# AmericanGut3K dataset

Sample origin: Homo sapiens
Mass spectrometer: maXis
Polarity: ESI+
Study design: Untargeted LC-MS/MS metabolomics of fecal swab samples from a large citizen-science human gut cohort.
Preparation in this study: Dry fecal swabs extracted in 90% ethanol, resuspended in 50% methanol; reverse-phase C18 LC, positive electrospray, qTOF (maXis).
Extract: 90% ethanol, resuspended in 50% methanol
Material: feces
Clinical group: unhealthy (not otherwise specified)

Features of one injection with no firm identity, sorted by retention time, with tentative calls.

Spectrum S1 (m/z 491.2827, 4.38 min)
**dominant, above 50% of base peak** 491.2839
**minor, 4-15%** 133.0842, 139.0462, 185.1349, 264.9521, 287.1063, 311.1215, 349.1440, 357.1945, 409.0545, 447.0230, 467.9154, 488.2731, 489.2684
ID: Ion formula probably C22H44NaO10+. Another ion of the same compound would help confirm this.

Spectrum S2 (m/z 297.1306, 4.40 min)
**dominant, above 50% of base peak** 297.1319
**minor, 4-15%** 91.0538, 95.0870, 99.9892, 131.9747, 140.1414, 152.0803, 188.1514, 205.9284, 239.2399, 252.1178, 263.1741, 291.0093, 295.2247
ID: Composition C13H22NaO6+; not identified further. A better scan would help confirm this.

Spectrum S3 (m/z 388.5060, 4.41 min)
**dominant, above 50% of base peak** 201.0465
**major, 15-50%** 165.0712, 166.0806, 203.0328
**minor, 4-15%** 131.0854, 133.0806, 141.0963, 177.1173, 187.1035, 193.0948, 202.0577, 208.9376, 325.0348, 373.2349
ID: Small ions: 131.0854 C10H11+. No formula scored well. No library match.

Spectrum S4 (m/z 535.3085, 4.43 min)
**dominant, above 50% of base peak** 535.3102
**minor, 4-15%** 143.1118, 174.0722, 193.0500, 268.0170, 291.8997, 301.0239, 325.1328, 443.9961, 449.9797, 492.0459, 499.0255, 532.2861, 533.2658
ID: Composition C24H48NaO11+; not identified further. Another ion of the same compound would help confirm this.

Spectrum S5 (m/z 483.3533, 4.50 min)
**dominant, above 50% of base peak** 117.0910 [C6H13O2+], 175.1334 [C9H19O3+]
**major, 15-50%** 233.1770
**minor, 4-15%** 102.0680, 171.0918, 221.1610, 243.1797, 246.1379, 251.1286 [C14H19O4+], 323.8435, 360.0505, 421.0925, 454.2500, 483.3532 [precursor]
ID: [M+H]+ of C24H50O9, probably PPG (8), CC(O)COC(C)COC(C)COC(C)COC(C)COC(C)COC(C)COC(C)CO.
Possible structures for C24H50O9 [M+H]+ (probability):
- 83% PPG (8), CC(O)COC(C)COC(C)COC(C)COC(C)COC(C)COC(C)COC(C)CO
- 4% CC(O)COC(C)COC(C)COC(C)COCC(C)OCC(C)OCC(C)OCC(C)O
- 13% other

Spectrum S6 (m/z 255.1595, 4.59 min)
**dominant, above 50% of base peak** 195.1388 [C12H19O2+]
**minor, 4-15%** 125.0976, 132.0719, 135.0699, 151.1468 [C11H19+], 158.9956, 167.1422 [C11H19O+], 177.1158, 179.1470, 193.1577 [C13H21O+], 196.1420, 197.1190, 210.1738, 239.1514
ID: Composition C14H23O4+; not identified further. A better scan would help confirm this.

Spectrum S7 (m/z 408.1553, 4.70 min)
**dominant, above 50% of base peak** 263.0812 [C16H11N2O2+], 408.1569 [precursor]
**major, 15-50%** 207.0913 [C14H11N2+], 281.0951 [C21H13O+], 309.0869 [C17H13N2O4+]
**minor, 4-15%** 126.8801, 165.1240, 180.0824, 220.0612 [C11H10NO4+], 235.0884, 252.9661, 264.0892 [C16H12N2O2+•], 265.0968 [C16H13N2O2+], 292.0717 [C16H10N3O3+]
ID: Likely formula C22H21N3O5 ([M+H]+, ion C22H22N3O5+).
Possible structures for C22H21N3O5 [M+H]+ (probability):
- 21% CC(C)C(NC(=O)c1cc2c([nH]c3ccccc32)c(-c2ccc(CO)o2)n1)C(=O)O (in silico)
- 79% other

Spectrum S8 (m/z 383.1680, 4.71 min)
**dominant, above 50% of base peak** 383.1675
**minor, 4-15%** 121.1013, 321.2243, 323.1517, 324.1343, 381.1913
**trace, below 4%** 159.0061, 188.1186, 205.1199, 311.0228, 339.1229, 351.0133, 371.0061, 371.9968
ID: Ion formula probably C17H28NaO8+. A better scan would help confirm this.

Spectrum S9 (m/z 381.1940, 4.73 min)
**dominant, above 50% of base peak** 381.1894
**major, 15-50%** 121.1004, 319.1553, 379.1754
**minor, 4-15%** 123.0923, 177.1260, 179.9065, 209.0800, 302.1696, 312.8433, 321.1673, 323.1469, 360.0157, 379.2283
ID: Small ions: 123.0923 C7H11N2+, 121.1004 C9H13+. Formula candidates: C19H30N2O4P+ (55% of fragment height). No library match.

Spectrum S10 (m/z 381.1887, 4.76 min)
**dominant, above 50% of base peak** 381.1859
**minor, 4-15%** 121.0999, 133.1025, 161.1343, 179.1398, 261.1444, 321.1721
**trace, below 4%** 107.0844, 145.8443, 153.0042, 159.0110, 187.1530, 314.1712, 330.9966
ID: Ion formula probably C18H30NaO7+.

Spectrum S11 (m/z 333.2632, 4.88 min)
**dominant, above 50% of base peak** 279.2324 [C18H31O2+]
**major, 15-50%** 135.1180, 280.2360
**minor, 4-15%** 81.0697 [C6H9+], 95.0873, 109.1002 [C8H13+], 113.0972, 127.1141, 133.1015 [C10H13+], 153.1283, 183.1370 [C11H19O2+], 187.1357, 201.1465, 297.2434 [C18H33O3+]
ID: Composition C18H37O5+; not identified further. A better scan would help confirm this.
Possible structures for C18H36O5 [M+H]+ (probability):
- 11% Isophloionolic acid, O=C(O)CCCCCCCC(O)C(O)CCCCCCCCO
- 5% 9,10,13-trihydroxystearic acid, CCCCCC(O)CCC(O)C(O)CCCCCCCC(=O)O
- 3% 9,10,12-trihydroxyoctadecanoic acid, CCCCCCC(O)CC(O)C(O)CCCCCCCC(=O)O
- 81% other

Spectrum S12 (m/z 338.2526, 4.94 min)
**dominant, above 50% of base peak** 171.1375 [C10H19O2+]
**minor, 4-15%** 122.8922, 147.1182, 172.1435, 229.1192, 261.8528, 321.2290, 336.2753
**trace, below 4%** 130.0783, 151.1014, 175.1120, 219.0076, 245.1160, 336.2027
ID: Ion formula probably C16H36NO6+. Another ion of the same compound would help confirm this.

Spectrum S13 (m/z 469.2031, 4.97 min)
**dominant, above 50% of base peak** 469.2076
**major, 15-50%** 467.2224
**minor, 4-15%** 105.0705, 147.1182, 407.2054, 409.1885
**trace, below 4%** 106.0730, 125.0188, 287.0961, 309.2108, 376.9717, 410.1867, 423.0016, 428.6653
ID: Small ions: 105.0705 C8H9+. No formula scored well. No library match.

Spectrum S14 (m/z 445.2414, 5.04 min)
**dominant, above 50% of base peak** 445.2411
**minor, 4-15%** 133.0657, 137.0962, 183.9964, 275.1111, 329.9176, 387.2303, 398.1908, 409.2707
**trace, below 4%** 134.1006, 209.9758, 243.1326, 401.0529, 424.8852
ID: Composition C20H38NaO9+; not identified further. A better scan would help confirm this.

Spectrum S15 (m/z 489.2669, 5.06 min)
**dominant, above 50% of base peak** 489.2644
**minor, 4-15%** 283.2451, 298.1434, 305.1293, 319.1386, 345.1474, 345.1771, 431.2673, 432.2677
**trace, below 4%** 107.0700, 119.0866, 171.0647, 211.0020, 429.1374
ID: Ion formula probably C22H42NaO10+. A better scan would help confirm this.
